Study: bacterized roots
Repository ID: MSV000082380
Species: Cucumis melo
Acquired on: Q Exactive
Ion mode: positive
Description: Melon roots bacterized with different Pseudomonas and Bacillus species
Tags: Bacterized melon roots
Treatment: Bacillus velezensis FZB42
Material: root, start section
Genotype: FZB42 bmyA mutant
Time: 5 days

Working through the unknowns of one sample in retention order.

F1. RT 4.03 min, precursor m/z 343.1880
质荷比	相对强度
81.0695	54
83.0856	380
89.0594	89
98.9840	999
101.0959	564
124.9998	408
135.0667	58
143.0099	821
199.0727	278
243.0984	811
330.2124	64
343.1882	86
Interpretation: [M+H]+ of C14H31O7P; best candidate, uncertain: bis(2-butoxyethyl) 2-hydroxyethyl phosphate, CCCCOCCOP(=O)(OCCO)OCCOCCCC. Class: Organic phosphoric acids and derivatives. Confidence 0.63.
Ranked candidates for C14H31O7P [M+H]+: bis(2-butoxyethyl) 2-hydroxyethyl phosphate, CCCCOCCOP(=O)(OCCO)OCCOCCCC (63%) | CCCCOCCOCCOP(=O)(O)OCCOCCCC (in silico) (5%) | something else (32%)
Assigned peaks: 81.0695 = C6H9+ | 83.0856 = C6H11+ | 89.0594 = C4H9O2+ | 98.9840 = H4O4P+ | 101.0959 = C6H13O+ | 124.9998 = C2H6O4P+ | 143.0099 = C2H8O5P+ | 199.0727 = C6H16O5P+ loss of C8H16O2 | 243.0984 = C8H20O6P+ loss of C6H12O | 343.1882 = C14H32O7P+ precursor

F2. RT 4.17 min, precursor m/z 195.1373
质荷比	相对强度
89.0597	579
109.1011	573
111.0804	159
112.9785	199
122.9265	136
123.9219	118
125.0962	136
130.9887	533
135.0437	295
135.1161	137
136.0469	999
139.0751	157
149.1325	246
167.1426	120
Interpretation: The ion is C12H19O2+.

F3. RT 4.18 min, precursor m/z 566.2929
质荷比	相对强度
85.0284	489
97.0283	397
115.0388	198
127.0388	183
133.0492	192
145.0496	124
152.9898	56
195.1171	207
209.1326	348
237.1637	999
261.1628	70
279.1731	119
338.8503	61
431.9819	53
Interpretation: By mass alone: 127.0388 C6H7O3+, 115.0388 C5H7O3+, 97.0283 C5H5O2+, 85.0284 C4H5O2+. Candidate ion formulas, none certain: C27H45NNaO10+ (87% of fragment height); C22H49NO13P+ (87% of fragment height); C29H44NO10+ (87% of fragment height). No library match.

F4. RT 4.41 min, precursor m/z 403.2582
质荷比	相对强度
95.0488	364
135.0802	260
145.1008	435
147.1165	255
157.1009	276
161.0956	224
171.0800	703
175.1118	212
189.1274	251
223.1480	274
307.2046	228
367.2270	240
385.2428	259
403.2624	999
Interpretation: By mass alone: 157.1009 C12H13+, 147.1165 C11H15+, 145.1008 C11H13+, 135.0802 C9H11O+, 95.0488 C6H7O+. No formula scored well. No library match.

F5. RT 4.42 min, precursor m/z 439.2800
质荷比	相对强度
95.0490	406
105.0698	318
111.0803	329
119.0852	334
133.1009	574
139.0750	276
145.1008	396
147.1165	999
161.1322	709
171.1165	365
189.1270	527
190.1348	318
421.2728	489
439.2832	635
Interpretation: By mass alone: 171.1165 C13H15+, 161.1322 C12H17+, 147.1165 C11H15+, 145.1008 C11H13+, 133.1009 C10H13+, 119.0852 C9H11+, 111.0803 C7H11O+, 105.0698 C8H9+, 95.0490 C6H7O+. Candidate ion formulas, none certain: C21H44O7P+ (90% of fragment height). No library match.

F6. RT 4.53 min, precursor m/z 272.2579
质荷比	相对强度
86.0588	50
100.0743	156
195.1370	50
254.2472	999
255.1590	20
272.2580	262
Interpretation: Likely formula C16H33NO2 ([M+H]+, ion C16H34NO2+). Confidence 0.80.
Ranked candidates for C16H33NO2 [M+H]+: CCCCCCCCCCCCN1CCOC(O)C1 (in silico) (11%) | something else (89%)
Assigned peaks: 254.2472 = C16H32NO+ loss of H2O | 272.2580 = C16H34NO2+ precursor

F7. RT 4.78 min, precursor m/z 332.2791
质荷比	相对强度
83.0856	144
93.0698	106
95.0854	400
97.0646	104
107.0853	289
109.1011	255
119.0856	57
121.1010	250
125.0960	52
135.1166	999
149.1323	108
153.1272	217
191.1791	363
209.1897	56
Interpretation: Likely formula C18H34O4 ([M+NH4]+, ion C18H38NO4+). Confidence 0.89.
Ranked candidates for C18H34O4 [M+NH4]+: CC(C)CC(C)(C#CC(C)(CC(C)C)OCCO)OCCO (29%) | something else (71%)
Assigned peaks: 83.0856 = C6H11+ | 93.0698 = C7H9+ | 95.0854 = C7H11+ | 97.0646 = C6H9O+ | 107.0853 = C8H11+ | 109.1011 = C8H13+ | 119.0856 = C9H11+ | 121.1010 = C9H13+ | 125.0960 = C8H13O+ | 135.1166 = C10H15+ loss of C8H23NO4 | 149.1323 = C11H17+ loss of C7H21NO4 | 153.1272 = C10H17O+ loss of C8H21NO3

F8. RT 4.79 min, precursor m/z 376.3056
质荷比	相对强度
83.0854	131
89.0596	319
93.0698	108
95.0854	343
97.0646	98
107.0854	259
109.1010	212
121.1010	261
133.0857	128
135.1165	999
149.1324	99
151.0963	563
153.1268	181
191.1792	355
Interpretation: Likely formula C20H38O5 ([M+NH4]+, ion C20H42NO5+). Confidence 0.89.
Assigned peaks: 83.0854 = C6H11+ | 93.0698 = C7H9+ | 95.0854 = C7H11+ | 97.0646 = C6H9O+ | 107.0854 = C8H11+ | 109.1010 = C8H13+ | 121.1010 = C9H13+ | 135.1165 = C10H15+ | 149.1324 = C11H17+ | 151.0963 = C6H15O4+ | 153.1268 = C10H17O+ | 191.1792 = C14H23+ loss of C6H19NO5

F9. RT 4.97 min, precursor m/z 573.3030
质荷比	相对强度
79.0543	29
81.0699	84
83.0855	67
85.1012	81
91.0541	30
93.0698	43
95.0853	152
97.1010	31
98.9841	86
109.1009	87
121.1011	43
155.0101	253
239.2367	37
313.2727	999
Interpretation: Tentatively the lipid LPI 16:0 (C25H49O12P, [M+H]+). This ion alone may not settle the call. Confidence 0.50.
Assigned peaks: 81.0699 = C6H9+ | 83.0855 = C6H11+ | 85.1012 = C6H13+ | 93.0698 = C7H9+ | 95.0853 = C7H11+ | 98.9841 = H4O4P+ | 109.1009 = C8H13+ | 121.1011 = C9H13+ | 155.0101 = C3H8O5P+ | 313.2727 = C19H37O3+

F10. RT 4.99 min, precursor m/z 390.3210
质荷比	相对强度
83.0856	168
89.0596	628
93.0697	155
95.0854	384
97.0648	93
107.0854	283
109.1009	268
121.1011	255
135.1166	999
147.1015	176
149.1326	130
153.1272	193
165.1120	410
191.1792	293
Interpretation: Likely formula C21H40O5 ([M+NH4]+, ion C21H44NO5+). Confidence 0.90.
Assigned peaks: 83.0856 = C6H11+ | 93.0697 = C7H9+ | 95.0854 = C7H11+ | 97.0648 = C6H9O+ | 107.0854 = C8H11+ | 109.1009 = C8H13+ | 121.1011 = C9H13+ | 135.1166 = C10H15+ | 147.1015 = C7H15O3+ | 149.1326 = C11H17+ | 153.1272 = C10H17O+ | 165.1120 = C7H17O4+ | 191.1792 = C14H23+ loss of C7H21NO5

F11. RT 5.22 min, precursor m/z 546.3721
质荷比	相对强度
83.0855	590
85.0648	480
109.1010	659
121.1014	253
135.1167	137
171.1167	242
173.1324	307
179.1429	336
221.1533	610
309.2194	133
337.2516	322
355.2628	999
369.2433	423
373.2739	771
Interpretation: By mass alone: 173.1324 C13H17+, 171.1167 C13H15+, 135.1167 C10H15+, 121.1014 C9H13+, 109.1010 C8H13+, 85.0648 C5H9O+, 83.0855 C6H11+. Candidate ion formulas, none certain: C31H52N3O3S+ (97% of fragment height). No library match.

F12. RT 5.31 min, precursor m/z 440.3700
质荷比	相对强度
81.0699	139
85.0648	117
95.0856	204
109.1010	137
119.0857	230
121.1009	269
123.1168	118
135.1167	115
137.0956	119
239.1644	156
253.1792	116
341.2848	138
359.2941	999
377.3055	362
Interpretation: By mass alone: 135.1167 C10H15+, 123.1168 C9H15+, 121.1009 C9H13+, 119.0857 C9H11+, 109.1010 C8H13+, 95.0856 C7H11+, 85.0648 C5H9O+, 81.0699 C6H9+. No formula scored well. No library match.

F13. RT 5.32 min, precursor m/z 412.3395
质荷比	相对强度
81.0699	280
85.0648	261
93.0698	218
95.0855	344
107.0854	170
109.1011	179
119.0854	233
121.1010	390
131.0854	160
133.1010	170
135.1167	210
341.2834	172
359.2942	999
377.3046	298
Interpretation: Best ion formula, uncertain: C24H46NO4+. This scan alone may not settle the call. Confidence 0.71.
Assigned peaks: 81.0699 = C6H9+ | 85.0648 = C5H9O+ | 93.0698 = C7H9+ | 95.0855 = C7H11+ | 107.0854 = C8H11+ | 109.1011 = C8H13+ | 119.0854 = C9H11+ | 121.1010 = C9H13+ | 131.0854 = C10H11+ | 133.1010 = C10H13+ | 135.1167 = C10H15+ | 341.2834 = C24H37O+ loss of H9NO3 | 359.2942 = C24H39O2+ loss of 2 H2O + NH3 | 377.3046 = C24H41O3+ loss of H2O + NH3

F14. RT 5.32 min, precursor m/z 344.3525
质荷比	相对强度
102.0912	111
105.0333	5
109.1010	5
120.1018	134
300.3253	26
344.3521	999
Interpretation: [M]+ of C21H46NO2; a weak lead is hexadecyl-bis(2-hydroxyethyl)-methylazanium, CCCCCCCCCCCCCCCC[N+](C)(CCO)CCO or something close to it. Class: Organonitrogen compounds. Confidence 0.67.
Ranked candidates for C21H46NO2 [M]+: hexadecyl-bis(2-hydroxyethyl)-methylazanium, CCCCCCCCCCCCCCCC[N+](C)(CCO)CCO (67%) | something else (33%)
Assigned peaks: 102.0912 = C5H12NO+ | 109.1010 = C8H13+ | 120.1018 = C5H14NO2+ | 300.3253 = C19H42NO+ loss of C2H4O | 344.3521 = C21H46NO2+ precursor

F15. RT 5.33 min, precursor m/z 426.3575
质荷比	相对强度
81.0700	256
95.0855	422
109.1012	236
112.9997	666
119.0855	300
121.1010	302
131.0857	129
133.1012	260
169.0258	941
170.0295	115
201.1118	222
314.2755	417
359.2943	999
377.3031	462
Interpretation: Best ion formula, uncertain: C25H48NO4+. Confidence 0.70.
Assigned peaks: 81.0700 = C6H9+ | 95.0855 = C7H11+ | 109.1012 = C8H13+ | 119.0855 = C9H11+ | 121.1010 = C9H13+ | 131.0857 = C10H11+ | 133.1012 = C10H13+ | 201.1118 = C10H17O4+ | 359.2943 = C24H39O2+ loss of CH9NO2 | 377.3031 = C24H41O3+ loss of CH7NO

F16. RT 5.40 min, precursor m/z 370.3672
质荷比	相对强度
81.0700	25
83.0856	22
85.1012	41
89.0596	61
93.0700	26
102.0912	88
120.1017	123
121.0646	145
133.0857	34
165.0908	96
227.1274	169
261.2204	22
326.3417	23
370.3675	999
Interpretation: By mass alone: 133.0857 C6H13O3+, 121.0646 C8H9O+, 120.1017 C5H14NO2+, 102.0912 C5H12NO+, 93.0700 C7H9+, 89.0596 C4H9O2+, 85.1012 C6H13+, 83.0856 C6H11+, 81.0700 C6H9+. Possible markers: 133.0857 (polyethylene glycol unit), 89.0596 (polyethylene glycol unit). No formula scored well. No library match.

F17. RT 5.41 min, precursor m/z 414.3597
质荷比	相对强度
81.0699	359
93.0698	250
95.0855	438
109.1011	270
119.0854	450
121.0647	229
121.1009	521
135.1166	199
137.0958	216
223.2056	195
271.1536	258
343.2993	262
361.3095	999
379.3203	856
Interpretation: By mass alone: 137.0958 C9H13O+, 135.1166 C10H15+, 121.1009 C9H13+, 121.0647 C8H9O+, 119.0854 C9H11+, 109.1011 C8H13+, 95.0855 C7H11+, 93.0698 C7H9+, 81.0699 C6H9+. No formula scored well. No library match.

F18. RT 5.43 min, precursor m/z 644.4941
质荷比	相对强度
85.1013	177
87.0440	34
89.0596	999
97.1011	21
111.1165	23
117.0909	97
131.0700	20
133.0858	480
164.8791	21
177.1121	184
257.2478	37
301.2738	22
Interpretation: [M+NH4]+ of C32H66O11; a weak lead is CCCCCCCCCCCCOCCOCCOCCOCCOCCOCCOCCOCCOCCOCCO or something close to it. Class: Organooxygen compounds. Confidence 0.67.
Ranked candidates for C32H66O11 [M+NH4]+: CCCCCCCCCCCCOCCOCCOCCOCCOCCOCCOCCOCCOCCOCCO (67%) | CC(C)CC(C)CC(CC(C)C)OCCOCCOCCOCCOCCOCCOCCOCCOCCOCCO (3%) | something else (30%)
Assigned peaks: 85.1013 = C6H13+ | 89.0596 = C4H9O2+ | 117.0909 = C6H13O2+ | 133.0858 = C6H13O3+ | 177.1121 = C8H17O4+

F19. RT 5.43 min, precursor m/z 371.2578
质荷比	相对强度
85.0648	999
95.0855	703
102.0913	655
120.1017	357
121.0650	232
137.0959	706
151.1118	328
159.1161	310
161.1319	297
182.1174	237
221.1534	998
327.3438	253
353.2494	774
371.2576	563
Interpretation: Likely formula C24H34O3 ([M+H]+, ion C24H35O3+). Class: Steroids and steroid derivatives. Confidence 0.75.
Ranked candidates for C24H34O3 [M+H]+: CC(=O)C1CCC2(C)C3CC=C4C(CCC(=O)C4(C)C)C3(C)C(=O)CC12C (in silico) (12%) | something else (88%)
Assigned peaks: 85.0648 = C5H9O+ | 95.0855 = C7H11+ | 121.0650 = C8H9O+ | 137.0959 = C9H13O+ | 151.1118 = C10H15O+ | 159.1161 = C12H15+ | 161.1319 = C12H17+ | 221.1534 = C14H21O2+ loss of C10H14O | 371.2576 = C24H35O3+ precursor

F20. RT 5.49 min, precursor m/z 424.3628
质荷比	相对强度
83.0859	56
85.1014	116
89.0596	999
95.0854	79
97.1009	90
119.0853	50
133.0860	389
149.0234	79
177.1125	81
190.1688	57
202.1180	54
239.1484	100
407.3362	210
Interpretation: [M+NH4]+ of C22H46O6; probably Laureth-5, CCCCCCCCCCCCOCCOCCOCCOCCOCCO or a near isomer. Class: Organooxygen compounds. Confidence 0.80.
Ranked candidates for C22H46O6 [M+NH4]+: Laureth-5, CCCCCCCCCCCCOCCOCCOCCOCCOCCO (80%) | something else (20%)
Assigned peaks: 83.0859 = C6H11+ | 85.1014 = C6H13+ | 95.0854 = C7H11+ | 97.1009 = C7H13+ | 119.0853 = C9H11+ | 239.1484 = C10H23O6+ loss of C12H27N | 407.3362 = C22H47O6+ loss of NH3

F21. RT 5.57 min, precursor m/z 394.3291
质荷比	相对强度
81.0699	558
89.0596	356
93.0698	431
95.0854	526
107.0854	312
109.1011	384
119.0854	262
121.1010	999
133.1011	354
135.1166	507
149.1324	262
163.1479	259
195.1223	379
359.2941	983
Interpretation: Best ion formula, uncertain: C24H44NO3+. This scan alone may not settle the call. Confidence 0.62.
Assigned peaks: 81.0699 = C6H9+ | 93.0698 = C7H9+ | 95.0854 = C7H11+ | 107.0854 = C8H11+ | 109.1011 = C8H13+ | 119.0854 = C9H11+ | 121.1010 = C9H13+ | 133.1011 = C10H13+ | 135.1166 = C10H15+ | 149.1324 = C11H17+ | 163.1479 = C12H19+ | 359.2941 = C24H39O2+ loss of H2O + NH3

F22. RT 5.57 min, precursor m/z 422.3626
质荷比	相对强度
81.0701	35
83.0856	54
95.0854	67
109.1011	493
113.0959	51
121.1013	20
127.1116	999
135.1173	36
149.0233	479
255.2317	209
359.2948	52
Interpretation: By mass alone: 127.1116 C8H15O+, 113.0959 C7H13O+, 109.1011 C8H13+, 95.0854 C7H11+, 83.0856 C6H11+. No formula scored well. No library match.

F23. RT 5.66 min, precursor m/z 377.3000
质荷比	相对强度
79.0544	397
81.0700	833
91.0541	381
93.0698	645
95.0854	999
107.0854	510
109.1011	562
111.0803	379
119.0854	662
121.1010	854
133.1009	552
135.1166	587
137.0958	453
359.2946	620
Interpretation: By mass alone: 137.0958 C9H13O+, 135.1166 C10H15+, 133.1009 C10H13+, 121.1010 C9H13+, 119.0854 C9H11+, 111.0803 C7H11O+, 109.1011 C8H13+, 107.0854 C8H11+, 95.0854 C7H11+, 93.0698 C7H9+, 91.0541 C7H7+, 81.0700 C6H9+, 79.0544 C6H7+. Possible markers: 91.0541 (benzyl or tropylium). Candidate ion formulas, none certain: C19H41N2O5+ (94% of fragment height). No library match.

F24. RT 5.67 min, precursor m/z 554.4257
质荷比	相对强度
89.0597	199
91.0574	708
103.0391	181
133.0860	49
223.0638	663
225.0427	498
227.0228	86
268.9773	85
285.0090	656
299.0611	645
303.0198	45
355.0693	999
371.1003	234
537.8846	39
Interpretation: Likely siloxane background ion. Confidence 0.95.

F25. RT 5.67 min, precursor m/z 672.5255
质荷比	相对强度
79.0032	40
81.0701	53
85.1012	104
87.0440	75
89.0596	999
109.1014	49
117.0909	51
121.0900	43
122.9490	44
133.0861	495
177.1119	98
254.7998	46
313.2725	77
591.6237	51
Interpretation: Likely formula C34H70O11 ([M+NH4]+, ion C34H74NO11+). Class: Organooxygen compounds. Confidence 0.88.
Ranked candidates for C34H70O11 [M+NH4]+: CCCCCCCCCCCCCCOCCOCCOCCOCCOCCOCCOCCOCCOCCOCCO (28%) | CCCCCCCCCCCCC(C)OCCOCCOCCOCCOCCOCCOCCOCCOCCOCCO (in silico) (5%) | something else (67%)
Assigned peaks: 81.0701 = C6H9+ | 85.1012 = C6H13+ | 87.0440 = C4H7O2+ | 89.0596 = C4H9O2+ | 109.1014 = C8H13+ | 117.0909 = C6H13O2+ | 133.0861 = C6H13O3+ | 177.1119 = C8H17O4+ | 313.2725 = C19H37O3+

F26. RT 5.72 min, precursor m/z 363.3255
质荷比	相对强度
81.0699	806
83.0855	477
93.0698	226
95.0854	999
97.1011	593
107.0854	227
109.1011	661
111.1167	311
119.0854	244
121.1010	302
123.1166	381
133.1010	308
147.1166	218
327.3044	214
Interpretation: Likely formula C24H42O2 ([M+H]+, ion C24H43O2+). Confidence 0.80.
Assigned peaks: 81.0699 = C6H9+ | 83.0855 = C6H11+ | 93.0698 = C7H9+ | 95.0854 = C7H11+ | 97.1011 = C7H13+ | 107.0854 = C8H11+ | 109.1011 = C8H13+ | 111.1167 = C8H15+ | 119.0854 = C9H11+ | 121.1010 = C9H13+ | 123.1166 = C9H15+ | 133.1010 = C10H13+ | 147.1166 = C11H15+ | 327.3044 = C24H39+ loss of 2 H2O

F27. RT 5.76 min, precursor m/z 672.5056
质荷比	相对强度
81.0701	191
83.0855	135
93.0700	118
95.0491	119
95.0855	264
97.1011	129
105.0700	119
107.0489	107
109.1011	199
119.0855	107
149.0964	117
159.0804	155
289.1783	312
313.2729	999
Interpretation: Likely formula C37H66O9 ([M+NH4]+, ion C37H70NO9+). Confidence 0.74.
Assigned peaks: 81.0701 = C6H9+ | 83.0855 = C6H11+ | 93.0700 = C7H9+ | 95.0491 = C6H7O+ | 95.0855 = C7H11+ | 97.1011 = C7H13+ | 105.0700 = C8H9+ | 107.0489 = C7H7O+ | 109.1011 = C8H13+ | 119.0855 = C9H11+ | 149.0964 = C10H13O+ | 159.0804 = C11H11O+ | 289.1783 = C18H25O3+ | 313.2729 = C19H37O3+

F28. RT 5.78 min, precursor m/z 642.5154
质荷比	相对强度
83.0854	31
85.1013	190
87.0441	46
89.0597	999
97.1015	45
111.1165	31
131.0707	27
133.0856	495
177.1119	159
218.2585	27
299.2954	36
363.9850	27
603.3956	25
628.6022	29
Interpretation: Likely formula C33H68O10 ([M+NH4]+, ion C33H72NO10+). Confidence 0.84.
Ranked candidates for C33H68O10 [M+NH4]+: CCCCCCCCCCCCCCCOCCOCCOCCOCCOCCOCCOCCOCCOCCO (46%) | CCCCCCCCCCCCCC(C)OCCOCCOCCOCCOCCOCCOCCOCCOCCO (in silico) (3%) | something else (51%)
Assigned peaks: 85.1013 = C6H13+ | 87.0441 = C4H7O2+ | 89.0597 = C4H9O2+ | 97.1015 = C7H13+ | 133.0856 = C6H13O3+ | 177.1119 = C8H17O4+

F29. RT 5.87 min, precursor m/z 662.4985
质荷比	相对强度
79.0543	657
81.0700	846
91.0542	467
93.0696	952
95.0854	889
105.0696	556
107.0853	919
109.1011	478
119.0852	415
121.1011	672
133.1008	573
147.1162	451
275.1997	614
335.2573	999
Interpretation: Best ion formula, uncertain: C39H68NO7+.
Assigned peaks: 79.0543 = C6H7+ | 81.0700 = C6H9+ | 91.0542 = C7H7+ | 93.0696 = C7H9+ | 95.0854 = C7H11+ | 105.0696 = C8H9+ | 107.0853 = C8H11+ | 109.1011 = C8H13+ | 119.0852 = C9H11+ | 121.1011 = C9H13+ | 133.1008 = C10H13+ | 147.1162 = C11H15+ | 275.1997 = C18H27O2+ | 335.2573 = C21H35O3+
